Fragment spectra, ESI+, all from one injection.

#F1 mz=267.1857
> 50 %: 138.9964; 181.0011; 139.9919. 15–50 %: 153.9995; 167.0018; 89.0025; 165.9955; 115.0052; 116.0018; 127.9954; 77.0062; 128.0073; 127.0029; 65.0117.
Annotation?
Best ion formula, uncertain: C18H23N2+. A better scan would help confirm this. Some main peaks are unassigned, so the spectrum may be mixed. Retention 1.7 min.

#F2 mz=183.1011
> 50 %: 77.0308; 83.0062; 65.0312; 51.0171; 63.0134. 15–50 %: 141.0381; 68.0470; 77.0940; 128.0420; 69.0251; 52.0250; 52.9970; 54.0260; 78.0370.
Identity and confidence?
Best ion formula, uncertain: C10H15O3+. A better scan would help confirm this. Some main peaks are unassigned, so the spectrum may be mixed. Retention 1.6 min.

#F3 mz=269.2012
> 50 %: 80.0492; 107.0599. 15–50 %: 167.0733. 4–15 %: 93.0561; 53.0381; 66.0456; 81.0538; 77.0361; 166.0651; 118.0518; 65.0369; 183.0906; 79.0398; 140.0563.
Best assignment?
[M+H]+ of C18H24N2, probably 6PPD, CC(C)CC(C)Nc1ccc(Nc2ccccc2)cc1. Likely class: Organonitrogen compounds. Estimated probability 0.89. Retention 1.8 min.
Candidates for C18H24N2 [M+H]+, with the chance of each: 6PPD, CC(C)CC(C)Nc1ccc(Nc2ccccc2)cc1 0.89 | 4-N-hexan-2-yl-1-N-phenylbenzene-1,4-diamine, CCCCC(C)Nc1ccc(Nc2ccccc2)cc1 0.04 | something else 0.07
Fragment ions: 53.0381 = C4H5+ | 65.0369 = C5H5+ | 80.0492 = C5H6N+ | 107.0599 = C6H7N2+ | 183.0906 = C12H11N2+ (loss of C6H14)

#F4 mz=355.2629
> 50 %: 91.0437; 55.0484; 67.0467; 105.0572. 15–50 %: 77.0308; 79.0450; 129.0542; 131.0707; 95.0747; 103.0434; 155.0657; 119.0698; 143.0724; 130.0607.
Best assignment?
Best ion formula, uncertain: C24H35O2+. Another ion of the same compound would help confirm this. Some main peaks are unassigned, so the spectrum may be mixed. Retention 1.9 min.

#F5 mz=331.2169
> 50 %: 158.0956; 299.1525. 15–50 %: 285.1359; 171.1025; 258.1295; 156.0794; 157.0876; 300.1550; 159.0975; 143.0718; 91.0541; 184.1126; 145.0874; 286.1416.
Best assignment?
Tentatively CN1C(=CC2=[N+](C)c3ccccc3C2(C)C)C(C)(C)c2ccccc21 (C23H27N2, [M]+). Estimated probability 0.60. Retention 1.7 min.
Candidates for C23H27N2 [M]+, with the chance of each: CN1C(=CC2=[N+](C)c3ccccc3C2(C)C)C(C)(C)c2ccccc21 0.60 | something else 0.40
Fragment ions: 91.0541 = C7H7+ | 156.0794 = C11H10N+ | 158.0956 = C11H12N+ | 184.1126 = C13H14N+ | 258.1295 = C19H16N+ (loss of C4H11N)

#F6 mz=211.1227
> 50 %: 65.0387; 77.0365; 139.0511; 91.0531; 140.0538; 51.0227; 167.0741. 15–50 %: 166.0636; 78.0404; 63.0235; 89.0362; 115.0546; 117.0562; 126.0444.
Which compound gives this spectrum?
Ion C14H15N2+, likely [M+H]+ of C14H14N2; structure open. Retention 1.8 min.

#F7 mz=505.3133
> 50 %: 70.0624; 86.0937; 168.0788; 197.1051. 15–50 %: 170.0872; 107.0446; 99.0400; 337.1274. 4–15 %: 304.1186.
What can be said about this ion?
Best ion formula, uncertain: C29H45O7+. A better scan would help confirm this. Some main peaks are unassigned, so the spectrum may be mixed. Retention 1.7 min.

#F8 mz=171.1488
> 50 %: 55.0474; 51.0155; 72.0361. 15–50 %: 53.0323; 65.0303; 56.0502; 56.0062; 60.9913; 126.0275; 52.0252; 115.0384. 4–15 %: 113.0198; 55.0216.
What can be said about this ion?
Best ion formula, uncertain: C9H19N2O+. A better scan would help confirm this. Some main peaks are unassigned, so the spectrum may be mixed. Retention 1.5 min.

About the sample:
Organism or sample type: Antarctic bacteria
MS platform: Agilent QTOF
Study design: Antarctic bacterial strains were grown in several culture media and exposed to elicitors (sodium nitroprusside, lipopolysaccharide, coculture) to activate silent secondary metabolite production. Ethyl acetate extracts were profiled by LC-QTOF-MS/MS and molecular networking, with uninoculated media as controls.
Medium: CGA
Title: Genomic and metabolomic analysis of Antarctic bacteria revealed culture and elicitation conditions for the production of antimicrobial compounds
